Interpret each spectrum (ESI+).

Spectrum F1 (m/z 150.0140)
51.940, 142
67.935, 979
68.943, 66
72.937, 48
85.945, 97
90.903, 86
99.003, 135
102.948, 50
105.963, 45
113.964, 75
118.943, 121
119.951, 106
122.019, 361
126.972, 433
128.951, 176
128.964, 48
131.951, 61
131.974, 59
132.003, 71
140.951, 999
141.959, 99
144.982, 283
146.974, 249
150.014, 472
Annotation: Reads as inorganic or metal-containing ion. Retention 1085 s.

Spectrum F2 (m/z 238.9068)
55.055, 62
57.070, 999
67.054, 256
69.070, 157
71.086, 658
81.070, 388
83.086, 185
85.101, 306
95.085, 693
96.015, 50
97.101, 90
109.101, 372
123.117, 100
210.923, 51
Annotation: Not annotated. Retention 1083 s.

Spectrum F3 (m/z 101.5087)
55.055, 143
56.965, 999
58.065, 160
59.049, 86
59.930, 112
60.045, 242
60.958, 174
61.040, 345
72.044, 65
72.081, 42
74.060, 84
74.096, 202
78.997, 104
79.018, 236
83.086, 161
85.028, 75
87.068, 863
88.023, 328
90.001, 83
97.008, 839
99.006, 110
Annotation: No confident match or formula. Retention 1113 s.

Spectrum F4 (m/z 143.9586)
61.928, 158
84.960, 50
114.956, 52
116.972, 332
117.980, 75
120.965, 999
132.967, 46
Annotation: Reads as inorganic or metal-containing ion. Retention 1081 s.

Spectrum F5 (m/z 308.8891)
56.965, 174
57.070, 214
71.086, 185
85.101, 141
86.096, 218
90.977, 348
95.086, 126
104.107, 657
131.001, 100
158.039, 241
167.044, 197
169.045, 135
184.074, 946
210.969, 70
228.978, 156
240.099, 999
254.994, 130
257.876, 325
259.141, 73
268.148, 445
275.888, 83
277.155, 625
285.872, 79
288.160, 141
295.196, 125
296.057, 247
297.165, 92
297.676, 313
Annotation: Small ions: 104.107 C5H14NO+, 95.086 C7H11+, 86.096 C5H12N+, 85.101 C6H13+, 71.086 C5H11+, 57.070 C4H9+. Retention 1082 s.

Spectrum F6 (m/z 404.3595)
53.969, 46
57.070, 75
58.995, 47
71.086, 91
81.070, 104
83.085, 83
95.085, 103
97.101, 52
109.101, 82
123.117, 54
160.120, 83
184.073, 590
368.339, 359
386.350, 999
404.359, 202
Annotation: Losses from the precursor: H2O to 386.350, 2 H2O to 368.339. Small ions: 123.117 C9H15+, 109.101 C8H13+, 97.101 C7H13+, 95.085 C7H11+, 83.085 C6H11+, 81.070 C6H9+, 71.086 C5H11+, 57.070 C4H9+. Retention 1043 s.

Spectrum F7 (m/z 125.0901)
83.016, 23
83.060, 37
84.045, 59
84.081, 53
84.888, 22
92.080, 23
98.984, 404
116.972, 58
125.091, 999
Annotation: Unassigned. Retention 998 s.

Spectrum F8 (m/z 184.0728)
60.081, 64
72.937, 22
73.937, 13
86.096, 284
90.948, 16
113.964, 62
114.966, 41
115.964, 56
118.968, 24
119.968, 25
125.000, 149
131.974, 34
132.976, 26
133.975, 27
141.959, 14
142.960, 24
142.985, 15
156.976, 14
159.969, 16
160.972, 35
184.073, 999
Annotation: Ion formula C5H15NO4P+; adduct and structure open. A better scan would help confirm this. Retention 1086 s.
Assigned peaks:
  m/z 184.073 precursor
  m/z 125.000 C2H6O4P+
  m/z 86.096 C5H12N+
  m/z 60.081 C3H10N+
Possible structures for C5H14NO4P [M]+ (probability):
  Phosphocholine, C[N+](C)(C)CCOP(=O)([O-])O: 24%
  not listed: 76%

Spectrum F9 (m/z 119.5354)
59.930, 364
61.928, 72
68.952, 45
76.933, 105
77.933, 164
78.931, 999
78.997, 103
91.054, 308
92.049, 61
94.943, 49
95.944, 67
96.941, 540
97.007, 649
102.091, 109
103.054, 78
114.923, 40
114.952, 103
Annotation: No annotation. Retention 1108 s.

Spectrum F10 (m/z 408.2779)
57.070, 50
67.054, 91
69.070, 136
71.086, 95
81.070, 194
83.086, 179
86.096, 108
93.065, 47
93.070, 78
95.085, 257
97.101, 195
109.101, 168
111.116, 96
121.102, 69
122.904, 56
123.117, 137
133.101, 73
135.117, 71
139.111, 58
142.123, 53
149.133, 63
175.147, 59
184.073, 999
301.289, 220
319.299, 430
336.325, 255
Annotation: Small ions: 149.133 C11H17+, 142.123 C8H16NO+, 139.111 C9H15O+, 135.117 C10H15+, 133.101 C10H13+, 123.117 C9H15+, 121.102 C9H13+, 111.116 C8H15+, 109.101 C8H13+, 97.101 C7H13+, 95.085 C7H11+, 93.070 C7H9+, 86.096 C5H12N+, 83.086 C6H11+, 81.070 C6H9+, 71.086 C5H11+, 69.070 C5H9+, 67.054 C5H7+. Retention 1048 s.

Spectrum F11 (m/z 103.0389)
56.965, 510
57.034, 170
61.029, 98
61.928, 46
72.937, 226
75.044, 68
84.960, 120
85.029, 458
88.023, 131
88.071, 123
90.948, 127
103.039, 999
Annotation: C4H7O3+; most likely C4H6O3 as [M+H]+. No structure assigned. Retention 1091 s.

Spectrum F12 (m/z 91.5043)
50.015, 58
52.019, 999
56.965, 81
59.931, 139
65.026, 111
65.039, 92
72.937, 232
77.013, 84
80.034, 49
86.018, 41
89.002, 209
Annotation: No confident match or formula. Retention 1108 s.

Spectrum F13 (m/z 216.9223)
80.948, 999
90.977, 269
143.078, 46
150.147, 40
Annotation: Reads as inorganic or metal-containing ion. Retention 1081 s.

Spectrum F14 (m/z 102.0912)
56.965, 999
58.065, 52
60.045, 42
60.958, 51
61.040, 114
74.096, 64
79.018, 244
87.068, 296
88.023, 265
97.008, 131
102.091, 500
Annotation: Ion formula C5H12NO+; adduct and structure open. Some main peaks are unassigned, so the spectrum may be mixed. Retention 1092 s.

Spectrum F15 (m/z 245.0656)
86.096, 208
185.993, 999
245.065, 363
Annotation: Losses from the precursor: C3H9N to 185.993. Retention 1080 s.

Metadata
Sample origin: Homo sapiens
Material: plasma
Method: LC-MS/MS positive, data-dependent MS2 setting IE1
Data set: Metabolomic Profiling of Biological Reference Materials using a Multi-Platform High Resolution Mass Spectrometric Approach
Tags: Metabolomics, Biofluid
MassIVE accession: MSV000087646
